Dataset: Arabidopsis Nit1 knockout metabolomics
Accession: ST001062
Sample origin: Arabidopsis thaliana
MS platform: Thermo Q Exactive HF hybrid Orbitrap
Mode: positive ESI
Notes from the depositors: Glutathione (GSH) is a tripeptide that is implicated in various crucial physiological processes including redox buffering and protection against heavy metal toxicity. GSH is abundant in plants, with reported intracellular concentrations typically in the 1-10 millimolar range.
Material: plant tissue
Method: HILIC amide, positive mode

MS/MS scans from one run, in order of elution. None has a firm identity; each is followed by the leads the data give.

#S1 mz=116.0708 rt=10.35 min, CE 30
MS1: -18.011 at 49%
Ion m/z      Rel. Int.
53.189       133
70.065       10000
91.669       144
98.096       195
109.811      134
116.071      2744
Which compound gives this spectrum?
Ion formula C5H10NO2+; adduct and structure open. Likely class: Carboxylic acids and derivatives. May be an in-source fragment. Estimated probability 1.00.
Assigned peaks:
70.065 C4H8N+ (CH2O2 lost)
116.071 C5H10NO2+ precursor

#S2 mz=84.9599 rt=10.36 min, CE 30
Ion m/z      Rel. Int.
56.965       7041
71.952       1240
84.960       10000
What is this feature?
Likely inorganic or metal-containing ion. Estimated probability 0.80.

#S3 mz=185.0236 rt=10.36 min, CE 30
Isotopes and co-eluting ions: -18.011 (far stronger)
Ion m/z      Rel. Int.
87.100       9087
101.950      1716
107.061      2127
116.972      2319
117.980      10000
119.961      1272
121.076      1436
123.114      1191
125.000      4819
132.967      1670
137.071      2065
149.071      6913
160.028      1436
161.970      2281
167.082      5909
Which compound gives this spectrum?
Likely inorganic or metal-containing ion. This scan alone may not settle the call. Estimated probability 0.78.

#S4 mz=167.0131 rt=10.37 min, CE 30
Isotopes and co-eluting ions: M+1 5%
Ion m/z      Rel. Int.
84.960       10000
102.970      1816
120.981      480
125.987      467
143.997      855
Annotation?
Likely inorganic or metal-containing ion. Estimated probability 0.80.

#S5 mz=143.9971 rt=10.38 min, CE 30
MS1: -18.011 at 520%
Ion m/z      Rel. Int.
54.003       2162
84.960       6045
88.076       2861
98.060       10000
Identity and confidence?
Likely inorganic or metal-containing ion. This scan alone may not settle the call. Estimated probability 0.78.

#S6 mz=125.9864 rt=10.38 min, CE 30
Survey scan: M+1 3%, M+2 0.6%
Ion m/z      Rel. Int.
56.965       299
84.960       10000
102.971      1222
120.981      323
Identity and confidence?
Probably not a sample metabolite as such: calcium adduct ion, CaC3H4NO2+. Estimated probability 0.65.

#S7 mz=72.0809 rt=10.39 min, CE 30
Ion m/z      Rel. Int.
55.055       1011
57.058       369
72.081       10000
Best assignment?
Ion formula C4H10N+; adduct and structure open. May be an in-source fragment. Estimated probability 1.00.
Assigned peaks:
55.055 C4H7+ (NH3 lost)
72.081 C4H10N+ precursor

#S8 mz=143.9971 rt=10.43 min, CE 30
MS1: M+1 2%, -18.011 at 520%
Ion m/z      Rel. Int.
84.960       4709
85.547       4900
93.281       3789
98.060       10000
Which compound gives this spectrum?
Likely inorganic or metal-containing ion. This scan alone may not settle the call. Estimated probability 0.78.

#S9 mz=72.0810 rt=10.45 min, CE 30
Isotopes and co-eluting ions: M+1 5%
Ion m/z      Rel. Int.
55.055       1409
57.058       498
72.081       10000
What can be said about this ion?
Ion formula C4H10N+; adduct and structure open. May be an in-source fragment. Estimated probability 1.00.
Assigned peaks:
55.055 C4H7+ (NH3 lost)
72.081 C4H10N+ precursor

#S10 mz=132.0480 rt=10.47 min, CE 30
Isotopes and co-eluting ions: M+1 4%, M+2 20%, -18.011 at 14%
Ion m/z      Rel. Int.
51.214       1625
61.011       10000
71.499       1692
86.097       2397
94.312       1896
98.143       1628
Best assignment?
Ion formula C5H10NOS+; adduct and structure open. Estimated probability 1.00.
Assigned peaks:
61.011 C2H5S+ (C3H5NO lost)

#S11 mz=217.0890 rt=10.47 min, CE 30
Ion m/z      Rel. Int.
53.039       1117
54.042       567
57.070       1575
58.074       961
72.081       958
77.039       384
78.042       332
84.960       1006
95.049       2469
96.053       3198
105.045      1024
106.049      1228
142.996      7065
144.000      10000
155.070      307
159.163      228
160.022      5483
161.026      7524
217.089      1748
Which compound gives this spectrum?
Probably not a sample metabolite as such: magnesium adduct ion, MgC4H16N3O4Na+. Estimated probability 0.55.

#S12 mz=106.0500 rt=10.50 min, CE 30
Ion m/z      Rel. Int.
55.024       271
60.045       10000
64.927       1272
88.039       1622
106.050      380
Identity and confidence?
Tentatively SERINE, NC(CO)C(=O)O (C3H7NO3, [M+H]+). Likely class: Carboxylic acids and derivatives. Estimated probability 0.62.
Assigned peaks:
60.045 C2H6NO+ (CH2O2 lost)
88.039 C3H6NO2+ (H2O lost)
106.050 C3H8NO3+ precursor
Chance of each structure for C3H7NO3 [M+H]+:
SERINE, NC(CO)C(=O)O 0.62
something else 0.38

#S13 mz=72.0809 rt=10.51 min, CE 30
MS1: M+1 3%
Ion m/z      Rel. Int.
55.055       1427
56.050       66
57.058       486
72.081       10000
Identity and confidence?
Ion formula probably C4H10N+. May be an in-source fragment. Estimated probability 0.87.
Assigned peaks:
55.055 C4H7+ (NH3 lost)
56.050 C3H6N+ (CH4 lost)
72.081 C4H10N+ precursor

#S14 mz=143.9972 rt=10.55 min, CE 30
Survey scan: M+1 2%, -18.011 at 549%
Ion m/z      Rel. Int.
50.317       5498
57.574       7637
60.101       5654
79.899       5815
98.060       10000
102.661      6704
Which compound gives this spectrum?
Likely inorganic or metal-containing ion. This scan alone may not settle the call. Estimated probability 0.78.

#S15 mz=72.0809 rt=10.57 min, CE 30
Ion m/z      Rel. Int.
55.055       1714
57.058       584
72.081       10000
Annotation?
Ion formula C4H10N+; adduct and structure open. May be an in-source fragment. Estimated probability 1.00.
Assigned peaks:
55.055 C4H7+ (NH3 lost)
72.081 C4H10N+ precursor
